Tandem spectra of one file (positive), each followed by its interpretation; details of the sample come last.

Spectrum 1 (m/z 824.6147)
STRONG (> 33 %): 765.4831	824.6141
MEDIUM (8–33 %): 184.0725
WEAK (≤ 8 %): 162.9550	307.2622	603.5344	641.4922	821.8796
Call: Ion formula C47H87NO8P+; adduct and structure open. tR 421 s.

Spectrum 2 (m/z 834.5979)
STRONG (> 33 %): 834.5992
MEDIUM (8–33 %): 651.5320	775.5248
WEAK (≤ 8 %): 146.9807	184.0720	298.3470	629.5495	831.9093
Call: Best ion formula, uncertain: C46H86NNaO8P+. Class: Glycerophospholipids. tR 429 s.
Fragment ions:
m/z 146.9807 C2H5NaO4P+
m/z 298.3470 C20H44N+
m/z 775.5248 C43H77NaO8P+ (C3H9N lost)
m/z 834.5992 C46H86NNaO8P+ (precursor)

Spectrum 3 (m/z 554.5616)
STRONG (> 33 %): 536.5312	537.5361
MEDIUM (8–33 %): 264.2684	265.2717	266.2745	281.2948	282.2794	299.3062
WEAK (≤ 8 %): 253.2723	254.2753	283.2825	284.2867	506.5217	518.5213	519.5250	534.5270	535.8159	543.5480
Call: Best ion formula, uncertain: C34H72N3O2+. Another ion of the same compound would help confirm this. tR 429 s.
Fragment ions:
m/z 264.2684 C18H34N+
m/z 281.2948 C18H37N2+
m/z 282.2794 C18H36NO+
m/z 299.3062 C18H39N2O+
m/z 537.5361 C34H69N2O2+ (NH3 lost)

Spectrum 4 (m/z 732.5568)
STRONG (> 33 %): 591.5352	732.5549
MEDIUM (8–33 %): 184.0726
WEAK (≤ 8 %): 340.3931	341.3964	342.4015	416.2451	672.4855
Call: Best ion formula, uncertain: C40H79NO8P+. Class: Glycerophospholipids. tR 433 s.
Fragment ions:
m/z 184.0726 C5H15NO4P+
m/z 591.5352 C38H71O4+
m/z 732.5549 C40H79NO8P+ (precursor)

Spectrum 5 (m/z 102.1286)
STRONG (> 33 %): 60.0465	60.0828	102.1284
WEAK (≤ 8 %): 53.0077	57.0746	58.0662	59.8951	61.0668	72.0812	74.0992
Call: Best ion formula, uncertain: C6H16N+. tR 434 s.

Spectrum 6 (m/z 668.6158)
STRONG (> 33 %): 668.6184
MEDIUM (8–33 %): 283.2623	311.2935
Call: Best ion formula, uncertain: C41H82NO5+. A better scan would help confirm this. tR 438 s.
Fragment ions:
m/z 283.2623 C18H35O2+
m/z 311.2935 C20H39O2+
m/z 668.6184 C41H82NO5+ (precursor)

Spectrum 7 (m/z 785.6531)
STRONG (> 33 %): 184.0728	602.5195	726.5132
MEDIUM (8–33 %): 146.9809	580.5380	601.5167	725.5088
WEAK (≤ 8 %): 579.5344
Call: Ion formula C45H90N2O6P+; adduct and structure open. tR 438 s.

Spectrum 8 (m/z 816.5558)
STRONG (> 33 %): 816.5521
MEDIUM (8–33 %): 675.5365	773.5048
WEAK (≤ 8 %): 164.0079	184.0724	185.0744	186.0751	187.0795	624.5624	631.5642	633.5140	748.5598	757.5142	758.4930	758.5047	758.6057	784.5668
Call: Best ion formula, uncertain: C45H80NNaO8P+. Class: Glycerophospholipids. tR 438 s.
Fragment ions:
m/z 164.0079 C2H8NNaO4P+
m/z 773.5048 C43H75NaO8P+ (C2H5N lost)
m/z 816.5521 C45H80NNaO8P+ (precursor)

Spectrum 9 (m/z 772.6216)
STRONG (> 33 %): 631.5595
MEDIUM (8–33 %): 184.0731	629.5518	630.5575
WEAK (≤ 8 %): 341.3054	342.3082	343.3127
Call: Ion C44H87NO7P+, likely [M+H]+ of C44H86NO7P; structure open. Class: Glycerophospholipids. A better scan would help confirm this. tR 441 s.
Fragment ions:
m/z 184.0731 C5H15NO4P+
m/z 341.3054 C21H41O3+
m/z 629.5518 C41H73O4+
m/z 630.5575 C37H77NO4P+

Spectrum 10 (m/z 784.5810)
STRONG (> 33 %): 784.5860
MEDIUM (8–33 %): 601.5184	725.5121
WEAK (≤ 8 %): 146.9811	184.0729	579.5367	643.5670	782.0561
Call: Best ion formula, uncertain: C42H84NNaO8P+. Class: Glycerophospholipids. tR 441 s.
Fragment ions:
m/z 146.9811 C2H5NaO4P+
m/z 784.5860 C42H84NNaO8P+ (precursor)

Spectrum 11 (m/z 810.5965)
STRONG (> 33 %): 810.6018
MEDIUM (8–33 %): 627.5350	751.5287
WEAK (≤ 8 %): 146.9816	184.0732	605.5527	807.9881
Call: Ion formula C44H86NNaO8P+; adduct and structure open. Another ion of the same compound would help confirm this. tR 446 s.

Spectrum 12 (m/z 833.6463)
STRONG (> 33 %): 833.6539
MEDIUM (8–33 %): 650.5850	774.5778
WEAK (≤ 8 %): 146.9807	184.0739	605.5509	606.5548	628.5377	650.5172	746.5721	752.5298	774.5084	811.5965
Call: Ion C47H91N2NaO6P+, likely [M+Na]+ of C47H91N2O6P; structure open. tR 446 s.
Fragment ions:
m/z 774.5778 C44H82NNaO6P+ (C3H9N lost)
m/z 833.6539 C47H91N2NaO6P+ (precursor)

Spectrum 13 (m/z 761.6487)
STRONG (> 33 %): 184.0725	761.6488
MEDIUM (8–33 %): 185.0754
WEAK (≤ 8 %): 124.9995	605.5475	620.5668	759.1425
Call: Ion C43H90N2O6P+, likely [M+H]+ of C43H89N2O6P; structure open. tR 448 s.
Fragment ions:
m/z 184.0725 C5H15NO4P+
m/z 761.6488 C43H90N2O6P+ (precursor)

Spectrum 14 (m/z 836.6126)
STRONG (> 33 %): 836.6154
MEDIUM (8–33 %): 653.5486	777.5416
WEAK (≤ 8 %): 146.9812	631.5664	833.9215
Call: Likely the lipid PC 38:2 (C46H88NO8P, [M+Na]+). Another ion of the same compound would help confirm this. tR 451 s.
Fragment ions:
m/z 146.9812 C2H5NaO4P+
m/z 777.5416 C43H79NaO8P+ (C3H9N lost)
m/z 836.6154 C46H88NNaO8P+ (precursor)

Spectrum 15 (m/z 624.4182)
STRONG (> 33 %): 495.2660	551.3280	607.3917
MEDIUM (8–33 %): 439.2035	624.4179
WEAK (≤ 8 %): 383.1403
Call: Best ion formula, uncertain: C38H59NO4P+. tR 458 s.
Chance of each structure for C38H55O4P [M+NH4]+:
CC(C)(C)c1ccc(OP(=O)(Oc2ccc(C(C)(C)C)cc2C(C)(C)C)Oc2ccc(C(C)(C)C)cc2C(C)(C)C)cc1 (in silico) 0.15
other 0.85
Fragment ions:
m/z 439.2035 C26H32O4P+
m/z 495.2660 C30H40O4P+
m/z 551.3280 C34H48O4P+ (C4H11N lost)
m/z 607.3917 C38H56O4P+ (NH3 lost)
m/z 624.4179 C38H59NO4P+ (precursor)

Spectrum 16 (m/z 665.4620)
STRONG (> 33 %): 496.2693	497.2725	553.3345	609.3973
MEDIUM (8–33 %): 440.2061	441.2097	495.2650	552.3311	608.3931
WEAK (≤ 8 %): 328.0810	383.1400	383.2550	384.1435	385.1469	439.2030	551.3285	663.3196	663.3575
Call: Best ion formula, uncertain: C42H64O4P+. What was isolated is the M+2 isotope of that ion. tR 459 s.

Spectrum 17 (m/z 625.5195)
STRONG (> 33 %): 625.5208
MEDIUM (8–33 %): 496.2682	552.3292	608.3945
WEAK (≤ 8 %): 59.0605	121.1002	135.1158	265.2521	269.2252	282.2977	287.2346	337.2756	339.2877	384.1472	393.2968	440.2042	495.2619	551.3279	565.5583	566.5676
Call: Best ion formula, uncertain: C41H69O4+. tR 461 s.

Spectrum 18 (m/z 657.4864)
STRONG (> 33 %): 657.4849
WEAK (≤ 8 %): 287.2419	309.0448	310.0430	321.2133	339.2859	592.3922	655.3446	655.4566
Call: Best ion formula, uncertain: C39H70KO5+. Another ion of the same compound would help confirm this. tR 471 s.

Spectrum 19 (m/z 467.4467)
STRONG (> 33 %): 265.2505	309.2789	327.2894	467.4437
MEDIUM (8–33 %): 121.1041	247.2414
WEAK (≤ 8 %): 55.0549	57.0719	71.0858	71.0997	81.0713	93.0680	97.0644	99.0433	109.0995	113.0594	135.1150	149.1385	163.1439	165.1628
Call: Best ion formula, uncertain: C30H59O3+. Class: Fatty Acyls. tR 475 s.
Fragment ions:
m/z 71.0858 C5H11+
m/z 247.2414 C18H31+
m/z 265.2505 C18H33O+
m/z 309.2789 C20H37O2+
m/z 327.2894 C20H39O3+
m/z 467.4437 C30H59O3+ (precursor)

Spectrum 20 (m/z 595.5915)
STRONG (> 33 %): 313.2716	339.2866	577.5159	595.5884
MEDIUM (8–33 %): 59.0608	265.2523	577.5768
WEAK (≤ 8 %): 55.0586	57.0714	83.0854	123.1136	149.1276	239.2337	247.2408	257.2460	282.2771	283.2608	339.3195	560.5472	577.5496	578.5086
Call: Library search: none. No formula scored well. Neutral losses: H2O to 577.5768. Small ions: 149.1276 C6H17N2O2+, 83.0854 C6H11+, 59.0608 C2H7N2+. tR 475 s.

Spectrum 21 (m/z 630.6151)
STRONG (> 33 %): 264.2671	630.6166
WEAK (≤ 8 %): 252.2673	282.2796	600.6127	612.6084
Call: Best ion formula, uncertain: C42H80NO2+. A better scan would help confirm this. tR 476 s.
Fragment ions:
m/z 252.2673 C17H34N+
m/z 264.2671 C18H34N+
m/z 282.2796 C18H36NO+
m/z 612.6084 C42H78NO+ (H2O lost)
m/z 630.6166 C42H80NO2+ (precursor)

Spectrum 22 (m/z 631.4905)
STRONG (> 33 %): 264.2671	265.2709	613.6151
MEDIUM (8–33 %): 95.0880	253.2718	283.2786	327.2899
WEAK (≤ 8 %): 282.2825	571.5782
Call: A weak lead: HexCer 28:2;O2, C34H63NO8, [M+NH4]+. tR 476 s.

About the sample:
Species: Homo sapiens
Material: cells
Genotype: non-target control
Strain: Huh7 Lok cell line
Treatment: oleic acid
Method: QTOF positive mode
Medium: delipidated serum DMEM
Dose: 200 uM
Time: 24 h
Title: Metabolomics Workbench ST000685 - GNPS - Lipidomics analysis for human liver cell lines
